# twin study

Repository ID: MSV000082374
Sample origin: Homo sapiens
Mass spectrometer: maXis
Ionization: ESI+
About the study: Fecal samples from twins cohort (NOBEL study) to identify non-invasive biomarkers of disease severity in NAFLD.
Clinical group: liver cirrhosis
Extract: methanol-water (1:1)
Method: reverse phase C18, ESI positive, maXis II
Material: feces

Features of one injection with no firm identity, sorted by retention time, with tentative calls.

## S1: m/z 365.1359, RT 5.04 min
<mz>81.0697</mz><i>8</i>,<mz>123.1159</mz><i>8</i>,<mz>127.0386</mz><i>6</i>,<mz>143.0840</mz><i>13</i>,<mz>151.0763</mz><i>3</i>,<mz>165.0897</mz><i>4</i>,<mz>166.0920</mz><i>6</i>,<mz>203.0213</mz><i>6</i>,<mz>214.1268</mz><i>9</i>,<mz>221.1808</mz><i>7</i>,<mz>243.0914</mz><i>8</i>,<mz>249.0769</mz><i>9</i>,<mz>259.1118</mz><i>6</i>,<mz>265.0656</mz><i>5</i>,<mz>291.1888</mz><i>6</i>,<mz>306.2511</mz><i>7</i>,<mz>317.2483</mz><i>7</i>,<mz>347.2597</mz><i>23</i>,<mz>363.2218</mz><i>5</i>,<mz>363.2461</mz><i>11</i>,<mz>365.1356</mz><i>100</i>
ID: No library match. No formula scored well. Small ions: 123.1159 C9H15+, 81.0697 C6H9+.

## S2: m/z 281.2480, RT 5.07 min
<mz>81.0691</mz><i>7</i> "C6H9+",<mz>83.0843</mz><i>15</i> "C6H11+",<mz>95.0836</mz><i>9</i>,<mz>97.1009</mz><i>20</i> "C7H13+",<mz>111.1165</mz><i>9</i> "C8H15+",<mz>123.1164</mz><i>9</i> "C9H15+",<mz>133.1025</mz><i>7</i>,<mz>147.1165</mz><i>7</i> "C11H15+",<mz>151.1126</mz><i>7</i>,<mz>161.1311</mz><i>16</i>,<mz>163.1463</mz><i>7</i>,<mz>175.1484</mz><i>12</i>,<mz>179.1430</mz><i>11</i> "C12H19O+",<mz>189.1643</mz><i>7</i>,<mz>193.1600</mz><i>12</i>,<mz>207.1758</mz><i>15</i>,<mz>221.2256</mz><i>10</i> "C16H29+ (loss of C2H4O2)",<mz>245.2269</mz><i>64</i> "C18H29+ (loss of 2 H2O)",<mz>246.2309</mz><i>16</i>,<mz>263.2374</mz><i>100</i> "C18H31O+ (loss of H2O)",<mz>264.2390</mz><i>15</i>,<mz>281.2474</mz><i>35</i> "C18H33O2+ precursor"
ID: Likely formula C18H32O2 ([M+H]+, ion C18H33O2+). Class: Fatty Acyls.

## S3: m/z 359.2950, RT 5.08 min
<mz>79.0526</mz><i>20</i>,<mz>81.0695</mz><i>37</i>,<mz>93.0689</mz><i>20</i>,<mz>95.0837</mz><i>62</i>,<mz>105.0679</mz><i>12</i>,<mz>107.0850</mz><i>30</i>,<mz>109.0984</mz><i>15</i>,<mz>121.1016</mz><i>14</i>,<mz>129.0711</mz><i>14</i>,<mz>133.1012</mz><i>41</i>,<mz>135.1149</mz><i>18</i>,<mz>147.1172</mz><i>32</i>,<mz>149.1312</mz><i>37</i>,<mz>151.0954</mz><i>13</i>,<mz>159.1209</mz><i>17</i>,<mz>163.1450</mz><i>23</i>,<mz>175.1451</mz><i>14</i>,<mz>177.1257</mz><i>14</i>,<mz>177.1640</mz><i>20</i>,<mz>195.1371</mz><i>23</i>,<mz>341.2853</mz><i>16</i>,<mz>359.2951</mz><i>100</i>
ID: Composition C24H39O2+; not identified further. This scan alone may not settle the call.

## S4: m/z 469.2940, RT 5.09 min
<mz>85.1037</mz><i>9</i>,<mz>94.0753</mz><i>7</i>,<mz>98.9632</mz><i>6</i>,<mz>98.9840</mz><i>27</i> "H4O4P+",<mz>104.0910</mz><i>7</i>,<mz>111.1149</mz><i>12</i>,<mz>113.0613</mz><i>7</i>,<mz>125.1297</mz><i>10</i>,<mz>149.0712</mz><i>8</i>,<mz>155.0099</mz><i>100</i> "C3H8O5P+",<mz>156.0085</mz><i>10</i>,<mz>161.1009</mz><i>7</i>,<mz>173.0208</mz><i>30</i> "C3H10O6P+",<mz>174.0290</mz><i>10</i>,<mz>175.1433</mz><i>9</i>,<mz>192.0659</mz><i>6</i>,<mz>205.1924</mz><i>7</i>,<mz>229.0455</mz><i>35</i> "C6H14O7P+",<mz>259.1459</mz><i>6</i>,<mz>259.1701</mz><i>8</i>,<mz>327.2977</mz><i>15</i>,<mz>437.3411</mz><i>6</i>
ID: Tentatively the lipid LPG O-16:1 (C22H45O8P, [M+H]+). This scan alone may not settle the call.

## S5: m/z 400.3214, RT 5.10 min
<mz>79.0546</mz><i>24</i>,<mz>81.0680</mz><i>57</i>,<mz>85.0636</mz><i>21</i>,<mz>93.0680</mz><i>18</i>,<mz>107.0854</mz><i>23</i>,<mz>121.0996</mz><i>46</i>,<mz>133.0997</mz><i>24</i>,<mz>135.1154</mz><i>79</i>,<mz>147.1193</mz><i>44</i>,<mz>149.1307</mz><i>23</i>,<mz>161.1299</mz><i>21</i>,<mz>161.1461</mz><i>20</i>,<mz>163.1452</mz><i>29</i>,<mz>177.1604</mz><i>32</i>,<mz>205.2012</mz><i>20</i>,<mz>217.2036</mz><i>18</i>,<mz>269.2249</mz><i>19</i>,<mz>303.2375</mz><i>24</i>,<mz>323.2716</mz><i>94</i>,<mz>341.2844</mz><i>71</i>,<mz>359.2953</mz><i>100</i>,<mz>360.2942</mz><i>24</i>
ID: Tentative composition C26H42NO2+. This scan alone may not settle the call. Some main peaks are unassigned, so the spectrum may be mixed.

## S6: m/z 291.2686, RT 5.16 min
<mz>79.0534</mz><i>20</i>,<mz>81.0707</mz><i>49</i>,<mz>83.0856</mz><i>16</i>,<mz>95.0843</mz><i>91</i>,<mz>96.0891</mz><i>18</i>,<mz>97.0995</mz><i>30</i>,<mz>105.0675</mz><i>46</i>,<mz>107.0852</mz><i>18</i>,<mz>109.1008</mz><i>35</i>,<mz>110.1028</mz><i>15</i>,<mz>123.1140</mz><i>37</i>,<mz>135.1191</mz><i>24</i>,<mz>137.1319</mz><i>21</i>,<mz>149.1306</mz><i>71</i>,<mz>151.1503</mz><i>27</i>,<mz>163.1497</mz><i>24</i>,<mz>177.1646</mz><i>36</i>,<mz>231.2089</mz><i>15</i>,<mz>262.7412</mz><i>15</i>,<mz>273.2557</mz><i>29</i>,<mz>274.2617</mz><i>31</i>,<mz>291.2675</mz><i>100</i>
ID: Composition C20H35O+; not identified further.

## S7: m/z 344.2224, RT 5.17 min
<mz>84.0803</mz><i>3</i> "C5H10N+",<mz>86.0960</mz><i>7</i> "C5H12N+",<mz>97.0999</mz><i>1</i>,<mz>109.1025</mz><i>1</i>,<mz>112.0746</mz><i>3</i> "C6H10NO+",<mz>119.0877</mz><i>1</i>,<mz>135.0437</mz><i>19</i> "C8H7O2+",<mz>136.0465</mz><i>1</i>,<mz>137.1030</mz><i>1</i>,<mz>140.1074</mz><i>1</i>,<mz>149.0526</mz><i>1</i>,<mz>163.1497</mz><i>1</i>,<mz>222.1855</mz><i>5</i> "C14H24NO+",<mz>223.1900</mz><i>1</i>,<mz>241.1126</mz><i>1</i>,<mz>245.2325</mz><i>1</i>,<mz>263.2385</mz><i>2</i>,<mz>308.2658</mz><i>1</i>,<mz>309.2814</mz><i>1</i>,<mz>314.2084</mz><i>1</i>,<mz>324.2798</mz><i>1</i>,<mz>344.2225</mz><i>100</i> "C21H30NO3+ precursor"
ID: Tentatively Piperolein B, O=C(CCCCCCC=Cc1ccc2c(c1)OCO2)N1CCCCC1 (C21H29NO3, [M+H]+). Class: Benzodioxoles.
Structure candidates for C21H29NO3 [M+H]+, most likely first: Piperolein B, O=C(CCCCCCC=Cc1ccc2c(c1)OCO2)N1CCCCC1, p=0.55; other, p=0.45

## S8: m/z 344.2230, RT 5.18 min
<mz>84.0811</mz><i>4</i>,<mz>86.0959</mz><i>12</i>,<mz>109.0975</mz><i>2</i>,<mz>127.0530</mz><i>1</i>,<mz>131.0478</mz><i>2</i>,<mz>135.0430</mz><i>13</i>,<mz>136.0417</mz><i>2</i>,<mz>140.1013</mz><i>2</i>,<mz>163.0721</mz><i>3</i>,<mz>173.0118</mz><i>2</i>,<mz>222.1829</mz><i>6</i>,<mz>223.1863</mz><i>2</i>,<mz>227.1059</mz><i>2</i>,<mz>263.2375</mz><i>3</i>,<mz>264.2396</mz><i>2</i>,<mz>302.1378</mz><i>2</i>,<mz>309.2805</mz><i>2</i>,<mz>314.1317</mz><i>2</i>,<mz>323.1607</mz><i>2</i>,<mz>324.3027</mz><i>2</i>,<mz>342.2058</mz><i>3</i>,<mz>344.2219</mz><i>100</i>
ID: Tentatively Piperolein B, O=C(CCCCCCC=Cc1ccc2c(c1)OCO2)N1CCCCC1 or a related isomer (C21H29NO3, [M+H]+).

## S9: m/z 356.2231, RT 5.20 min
<mz>86.0987</mz><i>7</i>,<mz>95.0132</mz><i>9</i> "C5H3O2+",<mz>107.0553</mz><i>7</i>,<mz>107.0857</mz><i>15</i> "C8H11+",<mz>109.0928</mz><i>7</i>,<mz>121.0998</mz><i>10</i>,<mz>131.0466</mz><i>13</i>,<mz>135.0431</mz><i>100</i> "C8H7O2+",<mz>135.1170</mz><i>21</i> "C10H15+",<mz>141.0196</mz><i>6</i>,<mz>142.1280</mz><i>6</i>,<mz>149.0222</mz><i>6</i> "C8H5O3+",<mz>154.1089</mz><i>7</i>,<mz>155.0713</mz><i>8</i>,<mz>157.0773</mz><i>6</i>,<mz>161.0619</mz><i>10</i>,<mz>167.0561</mz><i>6</i>,<mz>179.0784</mz><i>7</i>,<mz>191.1793</mz><i>6</i> "C14H23+",<mz>211.0846</mz><i>7</i>,<mz>257.1590</mz><i>6</i>,<mz>356.2202</mz><i>18</i> "C22H30NO3+ precursor"
ID: Tentative composition C22H30NO3+. This scan alone may not settle the call.

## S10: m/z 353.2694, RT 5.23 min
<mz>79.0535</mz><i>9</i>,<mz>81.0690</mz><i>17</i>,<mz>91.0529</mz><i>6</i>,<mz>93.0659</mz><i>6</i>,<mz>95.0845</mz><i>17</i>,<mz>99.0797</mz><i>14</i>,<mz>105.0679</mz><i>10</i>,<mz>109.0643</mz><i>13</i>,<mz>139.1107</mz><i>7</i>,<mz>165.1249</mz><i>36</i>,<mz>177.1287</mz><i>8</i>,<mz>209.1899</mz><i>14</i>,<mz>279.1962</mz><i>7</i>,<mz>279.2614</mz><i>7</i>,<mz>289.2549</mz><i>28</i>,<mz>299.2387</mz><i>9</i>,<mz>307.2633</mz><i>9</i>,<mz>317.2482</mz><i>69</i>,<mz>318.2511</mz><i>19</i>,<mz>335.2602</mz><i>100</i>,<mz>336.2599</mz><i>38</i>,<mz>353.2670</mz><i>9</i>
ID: Tentative composition C21H37O4+. This scan alone may not settle the call.

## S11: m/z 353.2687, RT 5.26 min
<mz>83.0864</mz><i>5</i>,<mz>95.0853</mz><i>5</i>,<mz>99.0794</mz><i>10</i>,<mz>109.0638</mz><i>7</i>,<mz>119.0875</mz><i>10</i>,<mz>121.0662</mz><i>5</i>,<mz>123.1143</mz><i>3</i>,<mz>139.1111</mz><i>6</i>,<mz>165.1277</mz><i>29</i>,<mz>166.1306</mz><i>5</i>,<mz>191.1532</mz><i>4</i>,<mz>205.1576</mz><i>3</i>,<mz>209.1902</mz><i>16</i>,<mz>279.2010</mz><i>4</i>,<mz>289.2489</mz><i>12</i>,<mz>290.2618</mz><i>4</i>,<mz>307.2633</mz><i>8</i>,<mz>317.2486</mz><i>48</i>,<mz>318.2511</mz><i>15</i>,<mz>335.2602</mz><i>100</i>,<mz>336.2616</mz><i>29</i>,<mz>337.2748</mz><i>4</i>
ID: Tentative composition C21H37O4+. This scan alone may not settle the call.

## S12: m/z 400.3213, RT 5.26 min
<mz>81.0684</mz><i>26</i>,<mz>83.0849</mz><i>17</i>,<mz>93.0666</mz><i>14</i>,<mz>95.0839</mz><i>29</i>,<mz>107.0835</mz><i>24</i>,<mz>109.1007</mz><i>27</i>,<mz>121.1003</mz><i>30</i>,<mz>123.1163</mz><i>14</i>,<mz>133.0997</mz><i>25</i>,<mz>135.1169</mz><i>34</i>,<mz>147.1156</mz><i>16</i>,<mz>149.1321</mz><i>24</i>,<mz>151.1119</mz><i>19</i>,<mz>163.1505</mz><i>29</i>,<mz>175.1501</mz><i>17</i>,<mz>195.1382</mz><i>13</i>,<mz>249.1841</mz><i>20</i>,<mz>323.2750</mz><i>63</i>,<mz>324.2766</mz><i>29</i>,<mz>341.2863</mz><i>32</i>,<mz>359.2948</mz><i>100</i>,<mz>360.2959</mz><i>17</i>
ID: Composition C26H42NO2+; not identified further. This scan alone may not settle the call.

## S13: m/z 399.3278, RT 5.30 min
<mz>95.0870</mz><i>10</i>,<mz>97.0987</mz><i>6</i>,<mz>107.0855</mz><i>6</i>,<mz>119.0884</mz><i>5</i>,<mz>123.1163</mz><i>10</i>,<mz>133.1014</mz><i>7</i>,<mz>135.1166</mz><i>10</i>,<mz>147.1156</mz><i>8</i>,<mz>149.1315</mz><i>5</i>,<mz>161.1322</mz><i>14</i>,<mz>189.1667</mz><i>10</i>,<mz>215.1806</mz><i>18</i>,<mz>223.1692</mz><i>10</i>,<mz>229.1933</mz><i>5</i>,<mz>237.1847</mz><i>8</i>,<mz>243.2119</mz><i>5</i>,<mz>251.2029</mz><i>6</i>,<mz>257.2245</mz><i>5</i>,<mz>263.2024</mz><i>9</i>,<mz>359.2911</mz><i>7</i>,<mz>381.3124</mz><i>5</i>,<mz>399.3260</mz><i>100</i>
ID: Tentative composition C27H43O2+.

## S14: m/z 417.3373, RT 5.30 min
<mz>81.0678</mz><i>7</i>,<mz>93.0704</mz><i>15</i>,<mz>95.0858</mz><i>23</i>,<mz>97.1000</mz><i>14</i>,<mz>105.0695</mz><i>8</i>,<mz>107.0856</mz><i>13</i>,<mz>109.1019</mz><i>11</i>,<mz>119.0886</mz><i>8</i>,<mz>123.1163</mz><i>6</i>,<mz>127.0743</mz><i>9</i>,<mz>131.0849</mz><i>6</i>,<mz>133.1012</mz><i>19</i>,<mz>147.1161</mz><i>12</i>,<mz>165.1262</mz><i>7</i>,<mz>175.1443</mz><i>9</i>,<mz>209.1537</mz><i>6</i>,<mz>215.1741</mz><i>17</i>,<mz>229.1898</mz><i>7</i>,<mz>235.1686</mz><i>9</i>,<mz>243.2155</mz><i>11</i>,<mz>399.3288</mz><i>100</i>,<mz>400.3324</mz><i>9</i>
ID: Composition C27H45O3+; not identified further.

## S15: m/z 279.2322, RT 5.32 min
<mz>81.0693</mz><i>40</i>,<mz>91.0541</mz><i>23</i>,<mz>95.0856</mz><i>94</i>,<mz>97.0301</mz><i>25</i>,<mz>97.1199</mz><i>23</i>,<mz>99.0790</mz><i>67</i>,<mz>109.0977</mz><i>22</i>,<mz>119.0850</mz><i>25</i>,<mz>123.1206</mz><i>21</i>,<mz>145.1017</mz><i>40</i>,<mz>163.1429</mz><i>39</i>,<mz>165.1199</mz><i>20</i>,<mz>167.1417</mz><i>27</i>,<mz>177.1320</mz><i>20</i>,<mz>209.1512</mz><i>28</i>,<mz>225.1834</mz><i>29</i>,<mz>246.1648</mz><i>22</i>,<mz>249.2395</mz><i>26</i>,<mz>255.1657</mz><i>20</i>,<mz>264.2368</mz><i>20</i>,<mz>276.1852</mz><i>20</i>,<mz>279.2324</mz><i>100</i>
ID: Composition C18H31O2+; not identified further.

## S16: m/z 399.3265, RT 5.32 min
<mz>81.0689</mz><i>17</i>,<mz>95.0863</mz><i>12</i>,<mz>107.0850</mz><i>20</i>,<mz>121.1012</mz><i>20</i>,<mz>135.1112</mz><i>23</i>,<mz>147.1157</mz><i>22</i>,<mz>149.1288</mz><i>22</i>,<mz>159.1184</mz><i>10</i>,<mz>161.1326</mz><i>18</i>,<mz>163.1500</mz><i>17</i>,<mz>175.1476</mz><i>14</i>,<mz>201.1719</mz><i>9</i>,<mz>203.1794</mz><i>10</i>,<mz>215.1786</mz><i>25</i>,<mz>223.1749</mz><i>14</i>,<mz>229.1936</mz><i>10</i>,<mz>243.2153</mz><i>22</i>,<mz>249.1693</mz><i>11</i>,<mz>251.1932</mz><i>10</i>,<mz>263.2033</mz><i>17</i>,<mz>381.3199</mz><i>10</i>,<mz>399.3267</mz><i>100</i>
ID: Composition C27H43O2+; not identified further.

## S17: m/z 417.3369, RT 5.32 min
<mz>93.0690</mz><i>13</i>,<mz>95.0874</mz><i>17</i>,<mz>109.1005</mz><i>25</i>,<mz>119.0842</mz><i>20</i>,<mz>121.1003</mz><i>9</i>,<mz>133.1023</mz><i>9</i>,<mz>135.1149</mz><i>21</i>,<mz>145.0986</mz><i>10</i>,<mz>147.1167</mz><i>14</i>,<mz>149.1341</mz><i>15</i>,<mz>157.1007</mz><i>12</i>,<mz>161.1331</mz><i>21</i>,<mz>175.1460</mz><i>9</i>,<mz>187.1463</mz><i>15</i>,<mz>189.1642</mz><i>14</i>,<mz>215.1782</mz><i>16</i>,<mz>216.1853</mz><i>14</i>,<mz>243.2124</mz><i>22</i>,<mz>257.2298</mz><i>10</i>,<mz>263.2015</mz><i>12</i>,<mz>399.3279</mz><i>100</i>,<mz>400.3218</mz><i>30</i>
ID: Composition C27H45O3+; not identified further. This scan alone may not settle the call.

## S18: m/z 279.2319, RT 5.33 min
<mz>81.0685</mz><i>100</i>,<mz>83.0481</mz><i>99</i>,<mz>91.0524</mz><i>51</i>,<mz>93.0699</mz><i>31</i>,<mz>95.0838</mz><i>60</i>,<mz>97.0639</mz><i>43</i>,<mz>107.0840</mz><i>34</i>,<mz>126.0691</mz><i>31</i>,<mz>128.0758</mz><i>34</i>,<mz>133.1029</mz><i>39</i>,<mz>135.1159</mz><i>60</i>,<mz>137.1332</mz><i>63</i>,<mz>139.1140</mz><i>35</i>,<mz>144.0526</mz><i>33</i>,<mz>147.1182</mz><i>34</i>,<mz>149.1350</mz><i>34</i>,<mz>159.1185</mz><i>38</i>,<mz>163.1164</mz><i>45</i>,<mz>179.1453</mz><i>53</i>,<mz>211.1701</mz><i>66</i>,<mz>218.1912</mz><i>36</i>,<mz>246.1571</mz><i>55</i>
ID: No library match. No formula scored well. Losses from the precursor: C5H8 to 211.1701. Small ions: 135.1159 C10H15+, 93.0699 C7H9+.

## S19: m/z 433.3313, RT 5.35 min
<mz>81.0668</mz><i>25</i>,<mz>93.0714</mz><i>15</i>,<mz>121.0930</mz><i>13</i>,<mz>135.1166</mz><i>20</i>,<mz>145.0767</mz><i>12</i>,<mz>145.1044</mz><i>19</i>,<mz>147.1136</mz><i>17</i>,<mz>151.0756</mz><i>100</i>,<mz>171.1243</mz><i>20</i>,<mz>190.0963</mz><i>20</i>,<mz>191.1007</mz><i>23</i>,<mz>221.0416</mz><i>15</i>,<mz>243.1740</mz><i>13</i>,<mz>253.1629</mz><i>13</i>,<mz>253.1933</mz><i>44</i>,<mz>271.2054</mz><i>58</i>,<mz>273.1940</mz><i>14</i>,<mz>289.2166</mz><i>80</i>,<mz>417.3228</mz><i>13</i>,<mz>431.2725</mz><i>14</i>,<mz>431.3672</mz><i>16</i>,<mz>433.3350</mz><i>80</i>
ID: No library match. Formula candidates: C27H45O4+, score 0.29. Small ions: 135.1166 C10H15+.

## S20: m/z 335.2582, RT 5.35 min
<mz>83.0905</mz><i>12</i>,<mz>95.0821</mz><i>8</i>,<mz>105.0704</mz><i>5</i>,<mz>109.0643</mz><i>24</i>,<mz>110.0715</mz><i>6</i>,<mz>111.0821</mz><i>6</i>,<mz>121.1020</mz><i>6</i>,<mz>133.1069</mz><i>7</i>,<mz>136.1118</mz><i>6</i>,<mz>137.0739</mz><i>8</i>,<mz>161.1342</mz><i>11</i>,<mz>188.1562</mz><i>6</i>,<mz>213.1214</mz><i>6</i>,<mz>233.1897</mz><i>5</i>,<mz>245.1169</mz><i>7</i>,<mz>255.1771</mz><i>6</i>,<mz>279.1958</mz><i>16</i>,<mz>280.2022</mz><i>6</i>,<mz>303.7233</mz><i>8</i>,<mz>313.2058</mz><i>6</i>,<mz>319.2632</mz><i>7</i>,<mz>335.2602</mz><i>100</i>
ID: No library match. No formula scored well. Losses from the precursor: C4H8 to 279.1958. Small ions: 105.0704 C8H9+.

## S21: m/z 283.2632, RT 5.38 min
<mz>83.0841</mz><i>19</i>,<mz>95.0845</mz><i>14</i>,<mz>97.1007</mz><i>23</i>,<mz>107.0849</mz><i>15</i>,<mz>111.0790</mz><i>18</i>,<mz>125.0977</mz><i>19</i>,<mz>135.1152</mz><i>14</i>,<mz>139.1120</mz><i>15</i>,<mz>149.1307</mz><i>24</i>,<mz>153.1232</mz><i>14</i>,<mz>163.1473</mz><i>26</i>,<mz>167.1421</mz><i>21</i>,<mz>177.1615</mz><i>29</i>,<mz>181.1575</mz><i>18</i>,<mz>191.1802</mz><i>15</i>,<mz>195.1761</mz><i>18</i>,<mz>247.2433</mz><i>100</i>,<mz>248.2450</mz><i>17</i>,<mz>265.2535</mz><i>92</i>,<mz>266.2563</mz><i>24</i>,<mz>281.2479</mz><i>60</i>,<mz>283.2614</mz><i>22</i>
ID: Composition C18H35O2+; not identified further. This scan alone may not settle the call.

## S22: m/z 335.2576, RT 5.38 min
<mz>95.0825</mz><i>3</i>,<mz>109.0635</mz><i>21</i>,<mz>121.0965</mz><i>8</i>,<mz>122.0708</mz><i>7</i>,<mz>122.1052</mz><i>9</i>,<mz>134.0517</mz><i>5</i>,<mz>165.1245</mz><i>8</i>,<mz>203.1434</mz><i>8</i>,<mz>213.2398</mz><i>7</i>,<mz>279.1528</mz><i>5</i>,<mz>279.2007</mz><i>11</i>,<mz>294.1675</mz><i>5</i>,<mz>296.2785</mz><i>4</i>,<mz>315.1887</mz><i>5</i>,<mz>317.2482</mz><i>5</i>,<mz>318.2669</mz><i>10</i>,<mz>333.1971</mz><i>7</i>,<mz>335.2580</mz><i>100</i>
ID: Tentative composition C21H35O3+.
